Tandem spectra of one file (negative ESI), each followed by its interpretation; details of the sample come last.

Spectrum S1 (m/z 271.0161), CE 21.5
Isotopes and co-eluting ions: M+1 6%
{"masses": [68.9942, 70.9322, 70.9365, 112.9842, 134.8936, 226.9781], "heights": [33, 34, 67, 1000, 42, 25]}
Likely inorganic or metal-containing ion. Retention 25.5 min.

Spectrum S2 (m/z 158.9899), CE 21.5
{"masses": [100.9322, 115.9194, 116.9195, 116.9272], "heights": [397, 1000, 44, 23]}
Likely inorganic or metal-containing ion. The spectrum may be mixed. Retention 25.5 min.

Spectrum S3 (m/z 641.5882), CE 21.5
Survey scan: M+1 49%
{"masses": [70.9341, 597.5990, 641.5881], "heights": [17, 60, 1000], "assignment": ["", "C42H77O- (CO2 lost)", "C43H77O3- (precursor)"]}
Ion formula probably C43H77O3-. This scan alone may not settle the call. Retention 25.4 min.

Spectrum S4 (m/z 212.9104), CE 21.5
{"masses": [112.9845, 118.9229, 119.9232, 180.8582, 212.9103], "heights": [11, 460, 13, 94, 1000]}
Likely inorganic or metal-containing ion. Retention 25.5 min.

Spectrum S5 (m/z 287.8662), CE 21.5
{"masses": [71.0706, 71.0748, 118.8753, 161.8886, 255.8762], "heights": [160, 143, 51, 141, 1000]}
Likely inorganic or metal-containing ion. Retention 25.5 min.

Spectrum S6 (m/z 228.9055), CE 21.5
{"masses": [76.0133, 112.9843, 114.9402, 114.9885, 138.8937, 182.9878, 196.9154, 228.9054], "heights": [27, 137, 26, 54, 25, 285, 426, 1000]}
Likely inorganic or metal-containing ion. Retention 25.5 min.

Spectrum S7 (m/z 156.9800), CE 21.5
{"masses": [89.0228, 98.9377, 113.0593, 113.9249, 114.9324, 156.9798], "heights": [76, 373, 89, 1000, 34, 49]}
Likely inorganic or metal-containing ion. Retention 25.5 min.

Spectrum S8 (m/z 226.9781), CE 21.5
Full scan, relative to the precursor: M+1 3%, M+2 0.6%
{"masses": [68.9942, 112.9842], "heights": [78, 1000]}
Likely inorganic or metal-containing ion. This scan alone may not settle the call. Retention 25.4 min.

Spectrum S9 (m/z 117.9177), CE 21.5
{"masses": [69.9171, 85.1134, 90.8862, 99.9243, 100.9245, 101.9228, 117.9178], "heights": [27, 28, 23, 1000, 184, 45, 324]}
Likely inorganic or metal-containing ion. This scan alone may not settle the call. The spectrum may be mixed. Retention 25.5 min.

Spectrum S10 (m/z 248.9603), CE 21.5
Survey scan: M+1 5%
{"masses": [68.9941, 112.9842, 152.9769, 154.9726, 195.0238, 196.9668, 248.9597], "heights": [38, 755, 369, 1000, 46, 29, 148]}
Likely inorganic or metal-containing ion. Retention 25.5 min.

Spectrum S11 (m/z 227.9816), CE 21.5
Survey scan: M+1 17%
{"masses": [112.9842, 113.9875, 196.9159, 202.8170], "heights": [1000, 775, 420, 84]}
Likely inorganic or metal-containing ion. Retention 25.4 min.

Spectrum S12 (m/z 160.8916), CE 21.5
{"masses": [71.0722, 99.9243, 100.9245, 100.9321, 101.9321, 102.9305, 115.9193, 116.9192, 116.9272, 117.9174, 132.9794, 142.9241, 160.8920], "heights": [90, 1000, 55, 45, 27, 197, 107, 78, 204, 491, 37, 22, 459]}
Likely inorganic or metal-containing ion. The spectrum may be mixed. Retention 25.5 min.

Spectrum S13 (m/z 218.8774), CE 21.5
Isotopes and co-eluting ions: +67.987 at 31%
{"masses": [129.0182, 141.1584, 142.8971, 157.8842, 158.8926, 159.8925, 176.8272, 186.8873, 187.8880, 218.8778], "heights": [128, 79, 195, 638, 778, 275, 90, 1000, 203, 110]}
Likely inorganic or metal-containing ion. Retention 25.5 min.

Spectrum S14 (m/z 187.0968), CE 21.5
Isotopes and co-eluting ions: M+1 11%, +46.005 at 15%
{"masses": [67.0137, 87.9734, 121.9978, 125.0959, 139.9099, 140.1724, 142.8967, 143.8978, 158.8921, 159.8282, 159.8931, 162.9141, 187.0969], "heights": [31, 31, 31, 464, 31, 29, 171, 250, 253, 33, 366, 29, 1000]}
Likely inorganic or metal-containing ion. This scan alone may not settle the call. Retention 25.4 min.

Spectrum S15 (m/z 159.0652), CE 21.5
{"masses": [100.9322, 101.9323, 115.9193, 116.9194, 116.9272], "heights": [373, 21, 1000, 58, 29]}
Likely inorganic or metal-containing ion. The spectrum may be mixed. Retention 25.5 min.

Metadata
Organism: Solanum lycopersicum
Acquired on: Thermo Q Exactive Plus Orbitrap
Method: C30 reversed phase, negative mode
Treatment: hypoxia (48 h waterlogging)
Extract: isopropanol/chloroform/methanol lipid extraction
Strain: Moneymaker
Material: roots
Run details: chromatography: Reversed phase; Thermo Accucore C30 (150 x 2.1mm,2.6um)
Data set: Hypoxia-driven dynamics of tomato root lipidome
